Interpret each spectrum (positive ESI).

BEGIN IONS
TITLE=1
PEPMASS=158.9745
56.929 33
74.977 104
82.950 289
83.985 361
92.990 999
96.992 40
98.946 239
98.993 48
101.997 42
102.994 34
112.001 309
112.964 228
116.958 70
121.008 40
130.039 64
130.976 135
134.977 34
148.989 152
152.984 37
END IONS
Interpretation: Reads as inorganic or metal-containing ion. Estimated probability 0.80. It comes off at 2.3 min.

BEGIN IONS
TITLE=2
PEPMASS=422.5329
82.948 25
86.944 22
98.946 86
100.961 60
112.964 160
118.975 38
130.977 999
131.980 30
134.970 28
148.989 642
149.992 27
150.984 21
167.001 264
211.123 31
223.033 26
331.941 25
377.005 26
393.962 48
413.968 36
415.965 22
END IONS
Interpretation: Reads as inorganic or metal-containing ion. Estimated probability 0.80. It comes off at 2.5 min.

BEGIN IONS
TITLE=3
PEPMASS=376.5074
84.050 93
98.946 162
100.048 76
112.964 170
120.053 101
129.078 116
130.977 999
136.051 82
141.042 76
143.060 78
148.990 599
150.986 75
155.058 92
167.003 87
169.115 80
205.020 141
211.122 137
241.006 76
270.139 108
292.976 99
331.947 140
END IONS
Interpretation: Reads as inorganic or metal-containing ion. This scan alone may not settle the call. Estimated probability 0.78. It comes off at 2.5 min.

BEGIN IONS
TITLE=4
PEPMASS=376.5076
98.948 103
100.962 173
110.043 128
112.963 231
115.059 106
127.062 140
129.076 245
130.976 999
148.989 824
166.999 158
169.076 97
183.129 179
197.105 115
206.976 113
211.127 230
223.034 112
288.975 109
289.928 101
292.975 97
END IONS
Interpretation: Reads as inorganic or metal-containing ion. This scan alone may not settle the call. Estimated probability 0.78. It comes off at 2.5 min.

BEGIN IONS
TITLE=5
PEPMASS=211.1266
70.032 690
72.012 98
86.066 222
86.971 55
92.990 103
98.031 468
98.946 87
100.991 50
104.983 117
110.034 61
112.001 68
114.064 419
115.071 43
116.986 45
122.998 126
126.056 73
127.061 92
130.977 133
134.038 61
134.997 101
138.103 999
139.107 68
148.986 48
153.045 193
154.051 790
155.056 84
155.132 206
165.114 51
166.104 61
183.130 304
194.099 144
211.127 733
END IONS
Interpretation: Losses from the precursor: NH3 to 194.099, CO to 183.130. No confident formula. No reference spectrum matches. It comes off at 2.5 min.

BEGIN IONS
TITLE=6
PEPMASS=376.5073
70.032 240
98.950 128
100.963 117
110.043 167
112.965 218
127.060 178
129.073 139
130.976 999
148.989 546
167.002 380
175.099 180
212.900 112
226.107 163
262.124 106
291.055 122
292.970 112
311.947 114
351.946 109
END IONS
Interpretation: Reads as inorganic or metal-containing ion. This scan alone may not settle the call. Estimated probability 0.78. It comes off at 2.5 min.

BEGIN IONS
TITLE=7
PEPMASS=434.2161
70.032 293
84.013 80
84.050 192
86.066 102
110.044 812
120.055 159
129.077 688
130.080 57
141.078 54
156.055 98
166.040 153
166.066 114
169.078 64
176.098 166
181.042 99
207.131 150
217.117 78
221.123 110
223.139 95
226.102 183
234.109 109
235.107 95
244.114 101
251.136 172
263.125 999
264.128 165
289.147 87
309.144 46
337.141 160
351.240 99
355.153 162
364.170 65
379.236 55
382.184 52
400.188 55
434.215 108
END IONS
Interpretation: No confident formula. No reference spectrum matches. It comes off at 2.8 min.

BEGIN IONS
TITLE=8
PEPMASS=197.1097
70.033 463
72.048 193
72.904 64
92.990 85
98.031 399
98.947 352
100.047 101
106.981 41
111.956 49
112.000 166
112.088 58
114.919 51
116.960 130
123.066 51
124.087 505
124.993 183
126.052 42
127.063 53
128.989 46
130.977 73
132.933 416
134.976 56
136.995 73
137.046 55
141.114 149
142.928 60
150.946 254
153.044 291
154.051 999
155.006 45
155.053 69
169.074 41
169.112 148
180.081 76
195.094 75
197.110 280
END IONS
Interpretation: No confident formula. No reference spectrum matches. It comes off at 2.6 min.

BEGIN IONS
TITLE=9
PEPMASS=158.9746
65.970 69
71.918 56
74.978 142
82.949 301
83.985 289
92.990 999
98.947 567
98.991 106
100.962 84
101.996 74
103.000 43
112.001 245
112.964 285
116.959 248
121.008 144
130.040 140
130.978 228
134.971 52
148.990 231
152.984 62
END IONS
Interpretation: Reads as inorganic or metal-containing ion. Estimated probability 0.80. It comes off at 2.4 min.

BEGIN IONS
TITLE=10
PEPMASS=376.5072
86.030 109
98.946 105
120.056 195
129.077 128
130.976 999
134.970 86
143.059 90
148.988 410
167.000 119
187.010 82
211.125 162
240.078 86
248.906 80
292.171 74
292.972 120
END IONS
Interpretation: Reads as inorganic or metal-containing ion. This scan alone may not settle the call. Estimated probability 0.78. It comes off at 2.6 min.

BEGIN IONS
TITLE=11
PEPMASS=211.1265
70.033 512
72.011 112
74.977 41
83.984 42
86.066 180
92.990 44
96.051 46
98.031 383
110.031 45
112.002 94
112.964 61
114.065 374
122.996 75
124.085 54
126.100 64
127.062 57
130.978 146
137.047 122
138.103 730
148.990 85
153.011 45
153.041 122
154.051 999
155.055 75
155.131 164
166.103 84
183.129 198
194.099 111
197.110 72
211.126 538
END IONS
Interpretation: Losses from the precursor: NH3 to 194.099. No confident formula. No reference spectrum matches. It comes off at 2.5 min.

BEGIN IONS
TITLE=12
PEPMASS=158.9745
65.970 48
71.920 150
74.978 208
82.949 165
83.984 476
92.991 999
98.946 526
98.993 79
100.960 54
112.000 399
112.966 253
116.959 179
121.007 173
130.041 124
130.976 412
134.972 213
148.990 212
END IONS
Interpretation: Reads as inorganic or metal-containing ion. Estimated probability 0.80. It comes off at 2.3 min.

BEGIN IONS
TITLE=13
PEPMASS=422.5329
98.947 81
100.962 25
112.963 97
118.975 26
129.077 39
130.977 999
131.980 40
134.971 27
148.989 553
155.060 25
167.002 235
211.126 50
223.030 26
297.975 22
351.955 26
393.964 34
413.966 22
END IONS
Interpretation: Reads as inorganic or metal-containing ion. Estimated probability 0.80. It comes off at 2.5 min.

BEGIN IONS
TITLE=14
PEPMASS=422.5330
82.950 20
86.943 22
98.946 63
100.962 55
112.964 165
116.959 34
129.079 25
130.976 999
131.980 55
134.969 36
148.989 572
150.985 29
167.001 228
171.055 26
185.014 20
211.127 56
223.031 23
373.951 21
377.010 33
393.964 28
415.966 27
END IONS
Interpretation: Reads as inorganic or metal-containing ion. Estimated probability 0.80. It comes off at 2.5 min.

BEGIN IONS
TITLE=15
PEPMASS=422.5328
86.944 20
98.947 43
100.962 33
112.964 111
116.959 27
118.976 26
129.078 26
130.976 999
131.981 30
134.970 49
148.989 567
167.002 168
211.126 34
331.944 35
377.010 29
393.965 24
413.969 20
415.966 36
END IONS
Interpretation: Reads as inorganic or metal-containing ion. Estimated probability 0.80. It comes off at 2.6 min.

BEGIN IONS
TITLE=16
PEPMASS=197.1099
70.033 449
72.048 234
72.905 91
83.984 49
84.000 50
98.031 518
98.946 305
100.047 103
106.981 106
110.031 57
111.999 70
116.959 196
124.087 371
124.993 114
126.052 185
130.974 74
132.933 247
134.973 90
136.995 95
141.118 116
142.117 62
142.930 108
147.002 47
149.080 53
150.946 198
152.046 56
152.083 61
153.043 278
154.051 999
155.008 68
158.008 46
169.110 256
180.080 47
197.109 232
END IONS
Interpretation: No confident formula. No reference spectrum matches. It comes off at 2.6 min.

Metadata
Species named by the depositors: Skin microbe isolates
Mass spectrometer: impact HD
This injection: medium: TSB; material: culture extract of skin isolate; setting: human skin isolate; extract: SPE HLB, 100% MeOH elution
Data set: Human Skin Microbiome Isolates
Keywords: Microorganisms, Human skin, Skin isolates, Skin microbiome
